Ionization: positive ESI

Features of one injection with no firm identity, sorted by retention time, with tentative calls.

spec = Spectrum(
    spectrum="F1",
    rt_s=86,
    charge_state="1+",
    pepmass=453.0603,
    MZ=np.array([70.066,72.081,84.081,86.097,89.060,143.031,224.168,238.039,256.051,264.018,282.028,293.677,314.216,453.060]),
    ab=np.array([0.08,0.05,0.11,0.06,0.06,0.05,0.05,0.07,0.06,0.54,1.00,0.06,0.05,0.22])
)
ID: Formula candidates: C18H17N2O10S+ (85% of fragment height). If right, neutral C18H16N2O10S, [M+H]+. Assuming C18H17N2O10S+: peaks explained: 282.028 C8H12NO8S+, 264.018 C8H10NO7S+, 89.060 C4H9O2+, 84.081 C5H10N+, 72.081 C4H10N+, 70.066 C4H8N+.

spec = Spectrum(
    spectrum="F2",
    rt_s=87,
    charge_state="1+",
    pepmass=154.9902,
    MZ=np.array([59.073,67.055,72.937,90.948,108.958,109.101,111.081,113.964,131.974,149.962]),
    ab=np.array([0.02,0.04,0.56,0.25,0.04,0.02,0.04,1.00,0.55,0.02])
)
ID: Reads as inorganic or metal-containing ion.

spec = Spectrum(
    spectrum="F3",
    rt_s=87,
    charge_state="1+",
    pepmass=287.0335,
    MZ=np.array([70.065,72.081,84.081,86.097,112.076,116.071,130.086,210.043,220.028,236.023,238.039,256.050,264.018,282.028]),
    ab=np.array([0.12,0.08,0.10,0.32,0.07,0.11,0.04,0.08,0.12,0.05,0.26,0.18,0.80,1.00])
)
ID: Fragments with one fitting formula: 86.097 C5H12N+, 84.081 C5H10N+, 72.081 C4H10N+, 70.065 C4H8N+.

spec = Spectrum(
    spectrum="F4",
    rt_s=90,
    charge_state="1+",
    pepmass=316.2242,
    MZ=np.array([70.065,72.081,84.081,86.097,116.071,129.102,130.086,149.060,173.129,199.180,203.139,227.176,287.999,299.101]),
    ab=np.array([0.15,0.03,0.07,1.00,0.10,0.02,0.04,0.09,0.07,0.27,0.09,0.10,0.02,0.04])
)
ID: Tentative composition C15H30N3O4+. A better scan would help confirm this.
Assigned peaks: 227.176: C12H23N2O2+ (loss of C3H7NO2); 203.139: C9H19N2O3+; 199.180: C11H23N2O+; 173.129: C8H17N2O2+; 149.060: C9H9O2+; 116.071: C5H10NO2+; 86.097: C5H12N+; 84.081: C5H10N+; 70.065: C4H8N+

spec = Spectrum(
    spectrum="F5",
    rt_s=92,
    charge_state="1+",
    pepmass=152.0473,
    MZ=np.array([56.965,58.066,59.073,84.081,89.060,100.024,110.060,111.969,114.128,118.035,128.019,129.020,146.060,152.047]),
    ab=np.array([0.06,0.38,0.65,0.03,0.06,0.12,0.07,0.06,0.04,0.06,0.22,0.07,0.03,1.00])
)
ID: Fragments with one fitting formula: 89.060 C4H9O2+, 58.066 C3H8N+.

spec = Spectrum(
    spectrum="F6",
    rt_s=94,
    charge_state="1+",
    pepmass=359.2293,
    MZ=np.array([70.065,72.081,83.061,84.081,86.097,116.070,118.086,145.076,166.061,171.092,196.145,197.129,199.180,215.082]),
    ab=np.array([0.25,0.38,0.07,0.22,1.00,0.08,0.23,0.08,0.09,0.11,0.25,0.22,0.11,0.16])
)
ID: [M+H]+ of C16H30N4O5; a weak lead is Gln-Val-Leu, CC(C)CC(NC(=O)C(NC(=O)C(N)CCC(N)=O)C(C)C)C(=O)O or something close to it. A better scan would help confirm this.
Assigned peaks: 199.180: C11H23N2O+; 197.129: C10H17N2O2+; 196.145: C10H18N3O+; 171.092: C11H11N2+; 166.061: C7H8N3O2+; 145.076: C9H9N2+; 118.086: C5H12NO2+; 116.070: C5H10NO2+; 86.097: C5H12N+; 84.081: C5H10N+; 83.061: C4H7N2+; 72.081: C4H10N+; 70.065: C4H8N+
Candidates for C16H30N4O5 [M+H]+, with the chance of each: Gln-Val-Leu, CC(C)CC(NC(=O)C(NC(=O)C(N)CCC(N)=O)C(C)C)C(=O)O 16%; Gln-Val-Ile, CCC(C)C(NC(=O)C(NC(=O)C(N)CCC(N)=O)C(C)C)C(=O)O 9%; Gln-Leu-Val, CC(C)CC(NC(=O)C(N)CCC(N)=O)C(=O)NC(C(=O)O)C(C)C 5%; none of these 70%

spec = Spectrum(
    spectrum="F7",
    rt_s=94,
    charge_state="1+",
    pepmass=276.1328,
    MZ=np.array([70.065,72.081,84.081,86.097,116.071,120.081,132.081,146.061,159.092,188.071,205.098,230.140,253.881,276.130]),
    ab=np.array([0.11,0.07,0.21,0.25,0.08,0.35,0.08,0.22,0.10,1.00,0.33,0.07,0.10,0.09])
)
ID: [M+H]+ of C14H17N3O3; a weak lead is Alanyl-tryptophan, CC(N)C(=O)NC(Cc1c[nH]c2ccccc12)C(=O)O or something close to it. A better scan would help confirm this.
Assigned peaks: 205.098: C11H13N2O2+ (loss of C3H5NO); 188.071: C11H10NO2+ (loss of C3H8N2O); 159.092: C10H11N2+; 146.061: C9H8NO+; 132.081: C9H10N+; 120.081: C8H10N+; 116.071: C5H10NO2+; 86.097: C5H12N+; 84.081: C5H10N+; 72.081: C4H10N+; 70.065: C4H8N+
Candidates for C14H17N3O3 [M+H]+, with the chance of each: Alanyl-tryptophan, CC(N)C(=O)NC(Cc1c[nH]c2ccccc12)C(=O)O 52%; none of these 48%

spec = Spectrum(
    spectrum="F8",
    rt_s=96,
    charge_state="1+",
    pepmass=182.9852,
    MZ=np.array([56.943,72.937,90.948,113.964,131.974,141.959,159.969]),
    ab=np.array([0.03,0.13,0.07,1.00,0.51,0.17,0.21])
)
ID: Reads as inorganic or metal-containing ion.

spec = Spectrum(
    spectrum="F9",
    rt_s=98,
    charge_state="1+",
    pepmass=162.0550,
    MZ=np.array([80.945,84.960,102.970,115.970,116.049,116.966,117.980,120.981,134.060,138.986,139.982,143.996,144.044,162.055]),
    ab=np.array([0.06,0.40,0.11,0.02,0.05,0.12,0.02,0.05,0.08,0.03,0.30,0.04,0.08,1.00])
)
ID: Probably not a sample metabolite as such: magnesium adduct ion, MgC3H12N3OS+.

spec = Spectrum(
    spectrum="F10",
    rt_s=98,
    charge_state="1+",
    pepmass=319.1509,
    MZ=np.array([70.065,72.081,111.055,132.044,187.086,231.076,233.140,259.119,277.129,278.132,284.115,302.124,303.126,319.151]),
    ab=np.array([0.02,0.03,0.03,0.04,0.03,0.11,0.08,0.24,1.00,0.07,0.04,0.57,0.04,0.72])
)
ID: Tentative composition C14H19N6O3+.
Assigned peaks: 319.151: precursor; 302.124: C14H16N5O3+ (loss of NH3); 284.115: C14H14N5O2+ (loss of H2O + NH3); 277.129: C13H17N4O3+ (loss of CH2N2); 259.119: C13H15N4O2+ (loss of CH4N2O); 233.140: C12H17N4O+ (loss of C2H2N2O2); 231.076: C12H11N2O3+ (loss of C2H8N4); 132.044: C8H6NO+

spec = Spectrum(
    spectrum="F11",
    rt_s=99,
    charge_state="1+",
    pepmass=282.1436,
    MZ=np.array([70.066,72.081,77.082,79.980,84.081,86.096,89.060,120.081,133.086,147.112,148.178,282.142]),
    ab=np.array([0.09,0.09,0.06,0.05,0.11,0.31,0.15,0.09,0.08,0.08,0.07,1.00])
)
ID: Formula candidates: C13H20N3O4+ (71% of fragment height). Fragments with one fitting formula: 120.081 C8H10N+, 89.060 C4H9O2+, 86.096 C5H12N+, 84.081 C5H10N+, 72.081 C4H10N+, 70.066 C4H8N+.

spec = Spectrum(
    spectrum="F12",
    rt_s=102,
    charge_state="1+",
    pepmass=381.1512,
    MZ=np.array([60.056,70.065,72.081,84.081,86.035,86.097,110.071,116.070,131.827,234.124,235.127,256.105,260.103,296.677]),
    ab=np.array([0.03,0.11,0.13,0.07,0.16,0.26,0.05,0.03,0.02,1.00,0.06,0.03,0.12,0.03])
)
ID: Fragments with one fitting formula: 86.097 C5H12N+, 84.081 C5H10N+, 72.081 C4H10N+, 70.065 C4H8N+.

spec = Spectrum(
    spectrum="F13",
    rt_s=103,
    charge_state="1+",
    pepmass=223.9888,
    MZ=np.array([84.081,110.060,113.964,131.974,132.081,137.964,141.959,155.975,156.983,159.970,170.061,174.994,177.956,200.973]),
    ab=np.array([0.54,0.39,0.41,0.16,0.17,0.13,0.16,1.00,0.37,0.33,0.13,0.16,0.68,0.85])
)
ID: Reads as inorganic or metal-containing ion.

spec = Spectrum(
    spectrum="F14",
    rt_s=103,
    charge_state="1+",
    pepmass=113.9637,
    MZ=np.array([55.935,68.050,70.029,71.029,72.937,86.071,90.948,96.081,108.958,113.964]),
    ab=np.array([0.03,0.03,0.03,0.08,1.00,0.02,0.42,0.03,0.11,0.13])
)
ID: Probably not a sample metabolite as such: iron adduct ion, FeC2H4NO+.

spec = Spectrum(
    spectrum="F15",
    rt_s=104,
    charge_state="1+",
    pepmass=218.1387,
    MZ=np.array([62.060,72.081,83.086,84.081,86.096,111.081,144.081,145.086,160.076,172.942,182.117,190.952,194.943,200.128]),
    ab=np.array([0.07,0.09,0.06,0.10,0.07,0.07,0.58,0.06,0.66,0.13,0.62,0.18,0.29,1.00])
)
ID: Ion formula C10H20NO4+; adduct and structure open.

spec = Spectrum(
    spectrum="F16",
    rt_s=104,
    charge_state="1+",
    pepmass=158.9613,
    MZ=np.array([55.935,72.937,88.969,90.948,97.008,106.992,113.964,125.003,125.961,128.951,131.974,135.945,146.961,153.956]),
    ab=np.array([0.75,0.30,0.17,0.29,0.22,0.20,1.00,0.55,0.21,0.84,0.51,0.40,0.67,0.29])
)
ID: Reads as inorganic or metal-containing ion.

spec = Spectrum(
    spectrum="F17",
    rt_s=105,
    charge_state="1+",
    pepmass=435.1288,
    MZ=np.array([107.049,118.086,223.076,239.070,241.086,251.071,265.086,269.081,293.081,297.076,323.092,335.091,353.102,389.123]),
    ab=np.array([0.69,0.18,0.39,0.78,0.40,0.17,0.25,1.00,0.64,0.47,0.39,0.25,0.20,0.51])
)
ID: Mass differences fit CH2O2 to 389.123. Fragments with one fitting formula: 118.086 C5H12NO2+, 107.049 C7H7O+.

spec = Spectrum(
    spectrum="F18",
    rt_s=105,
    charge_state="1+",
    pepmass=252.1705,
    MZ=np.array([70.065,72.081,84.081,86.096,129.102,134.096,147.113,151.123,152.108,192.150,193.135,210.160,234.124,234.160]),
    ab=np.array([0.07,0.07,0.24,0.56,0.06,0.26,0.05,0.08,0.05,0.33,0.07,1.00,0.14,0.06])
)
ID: Formula candidates: C13H22N3O2+ (81% of fragment height). If right, neutral C13H21N3O2, [M+H]+. Assuming C13H22N3O2+: assigned ions: 234.160 C13H20N3O+, 210.160 C11H20N3O+, 192.150 C11H18N3+, 152.108 C9H14NO+, 151.123 C9H15N2+, 147.113 C6H15N2O2+, 134.096 C9H12N+, 129.102 C6H13N2O+, 86.096 C5H12N+, 84.081 C5H10N+, 72.081 C4H10N+, 70.065 C4H8N+. Mass differences fit C2H2O to 210.160, C2H4O2 to 192.150.

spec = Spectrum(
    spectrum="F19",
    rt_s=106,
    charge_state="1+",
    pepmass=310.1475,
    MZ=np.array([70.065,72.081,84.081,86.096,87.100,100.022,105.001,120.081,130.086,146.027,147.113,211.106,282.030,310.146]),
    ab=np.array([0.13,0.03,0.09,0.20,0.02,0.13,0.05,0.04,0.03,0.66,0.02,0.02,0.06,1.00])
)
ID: Tentative composition C16H24NO3S+. A better scan would help confirm this.
Assigned peaks: 310.146: precursor; 146.027: C5H8NO2S+; 120.081: C8H10N+; 105.001: C3H5O2S+; 100.022: C4H6NS+; 86.096: C5H12N+; 84.081: C5H10N+; 72.081: C4H10N+; 70.065: C4H8N+
Candidates for C16H23NO3S [M+H]+, with the chance of each: CCC(C)(C)c1ccc(OCC2NC(C(=O)O)CS2)cc1 15%; Cc1ccc(C(C)(C)C)c(OCC2NC(C(=O)O)CS2)c1 3%; none of these 82%

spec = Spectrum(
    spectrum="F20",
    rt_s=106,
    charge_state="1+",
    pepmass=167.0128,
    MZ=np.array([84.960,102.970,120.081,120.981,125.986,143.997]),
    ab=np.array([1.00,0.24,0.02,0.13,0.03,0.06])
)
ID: Reads as inorganic or metal-containing ion.

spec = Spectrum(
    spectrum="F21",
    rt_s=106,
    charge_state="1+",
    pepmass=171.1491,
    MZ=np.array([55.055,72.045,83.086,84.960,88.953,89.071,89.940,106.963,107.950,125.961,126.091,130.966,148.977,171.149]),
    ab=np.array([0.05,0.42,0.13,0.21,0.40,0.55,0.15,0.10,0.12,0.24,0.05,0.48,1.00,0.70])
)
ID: Tentative composition C9H19N2O+. Some main peaks are unassigned, so the spectrum may be mixed.

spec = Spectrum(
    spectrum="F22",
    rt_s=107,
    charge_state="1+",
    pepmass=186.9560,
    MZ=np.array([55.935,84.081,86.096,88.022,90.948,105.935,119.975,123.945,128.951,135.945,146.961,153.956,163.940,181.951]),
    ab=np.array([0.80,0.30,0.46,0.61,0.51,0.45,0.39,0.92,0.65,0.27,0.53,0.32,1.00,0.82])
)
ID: Reads as inorganic or metal-containing ion.

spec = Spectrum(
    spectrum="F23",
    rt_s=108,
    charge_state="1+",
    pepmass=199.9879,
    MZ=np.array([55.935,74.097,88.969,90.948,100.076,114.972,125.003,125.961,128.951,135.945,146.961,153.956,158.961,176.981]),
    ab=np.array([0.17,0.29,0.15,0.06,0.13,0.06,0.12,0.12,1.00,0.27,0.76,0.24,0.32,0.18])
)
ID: Reads as inorganic or metal-containing ion.

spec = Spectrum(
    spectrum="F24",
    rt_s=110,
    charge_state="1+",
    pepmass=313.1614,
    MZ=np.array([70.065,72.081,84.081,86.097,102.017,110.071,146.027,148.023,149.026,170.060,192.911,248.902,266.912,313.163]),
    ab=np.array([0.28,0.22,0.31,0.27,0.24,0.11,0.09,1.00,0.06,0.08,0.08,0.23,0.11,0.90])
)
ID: Fragments with one fitting formula: 110.071 C5H8N3+, 86.097 C5H12N+, 84.081 C5H10N+, 72.081 C4H10N+, 70.065 C4H8N+.

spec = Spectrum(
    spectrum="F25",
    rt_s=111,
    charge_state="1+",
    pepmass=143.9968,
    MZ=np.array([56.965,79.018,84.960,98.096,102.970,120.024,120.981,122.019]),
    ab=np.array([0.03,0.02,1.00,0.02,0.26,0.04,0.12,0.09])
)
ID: Reads as inorganic or metal-containing ion.

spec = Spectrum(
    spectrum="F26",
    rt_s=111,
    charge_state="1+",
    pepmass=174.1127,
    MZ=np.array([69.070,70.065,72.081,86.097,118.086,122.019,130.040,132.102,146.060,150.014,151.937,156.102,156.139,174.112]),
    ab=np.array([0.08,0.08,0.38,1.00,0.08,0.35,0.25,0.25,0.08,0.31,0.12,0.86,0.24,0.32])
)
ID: Ion C8H16NO3+, likely [M+H]+ of C8H15NO3; structure open.
Assigned peaks: 174.112: precursor; 156.102: C8H14NO2+ (loss of H2O); 132.102: C6H14NO2+ (loss of C2H2O); 118.086: C5H12NO2+ (loss of C3H4O); 86.097: C5H12N+ (loss of C3H4O3); 72.081: C4H10N+; 70.065: C4H8N+; 69.070: C5H9+

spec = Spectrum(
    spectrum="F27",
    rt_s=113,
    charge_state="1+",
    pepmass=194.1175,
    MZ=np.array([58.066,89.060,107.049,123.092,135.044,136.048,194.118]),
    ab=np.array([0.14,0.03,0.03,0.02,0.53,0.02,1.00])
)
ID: [M]+ of C11H16NO2; best candidate, uncertain: (4-carboxyphenyl)methyl-trimethylazanium, C[N+](C)(C)Cc1ccc(C(=O)O)cc1.
Assigned peaks: 194.118: precursor; 135.044: C8H7O2+ (loss of C3H9N); 107.049: C7H7O+ (loss of C4H9NO); 58.066: C3H8N+
Candidates for C11H16NO2 [M]+, with the chance of each: (4-carboxyphenyl)methyl-trimethylazanium, C[N+](C)(C)Cc1ccc(C(=O)O)cc1 58%; (3-carboxyphenyl)methyl-trimethylazanium, C[N+](C)(C)Cc1cccc(C(=O)O)c1 6%; none of these 36%

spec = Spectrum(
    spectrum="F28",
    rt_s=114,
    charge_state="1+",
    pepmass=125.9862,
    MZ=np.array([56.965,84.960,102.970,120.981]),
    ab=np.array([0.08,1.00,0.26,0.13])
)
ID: Probably not a sample metabolite as such: calcium adduct ion, CaC3H4NO2+.

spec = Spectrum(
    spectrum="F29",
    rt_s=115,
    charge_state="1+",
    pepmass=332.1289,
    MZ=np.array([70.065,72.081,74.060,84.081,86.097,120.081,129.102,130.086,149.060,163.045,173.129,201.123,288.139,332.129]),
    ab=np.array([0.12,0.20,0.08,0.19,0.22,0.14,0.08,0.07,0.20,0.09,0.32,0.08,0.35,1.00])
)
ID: Tentative composition C16H23NNaO3S+. This ion alone may not settle the call.
Assigned peaks: 332.129: precursor; 288.139: C15H23NNaOS+ (loss of CO2); 163.045: C9H9NS+•; 149.060: C9H9O2+; 130.086: C6H12NO2+; 120.081: C8H10N+; 86.097: C5H12N+; 84.081: C5H10N+; 74.060: C3H8NO+; 72.081: C4H10N+; 70.065: C4H8N+
